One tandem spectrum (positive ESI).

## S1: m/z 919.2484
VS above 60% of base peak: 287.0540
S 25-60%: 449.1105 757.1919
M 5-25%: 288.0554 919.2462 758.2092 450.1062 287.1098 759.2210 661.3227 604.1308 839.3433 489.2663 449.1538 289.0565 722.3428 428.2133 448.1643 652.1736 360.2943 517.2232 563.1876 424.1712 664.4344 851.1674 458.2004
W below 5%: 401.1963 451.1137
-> Ion formula C42H47O23+; adduct and structure open. Elutes at 3.6 min.

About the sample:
Organism listed for the study: Homo sapiens
MS platform: maXis
Material: fermented food
Food sample: FF12
Title: CF Sputum vs. Food
Keywords: sputum
MassIVE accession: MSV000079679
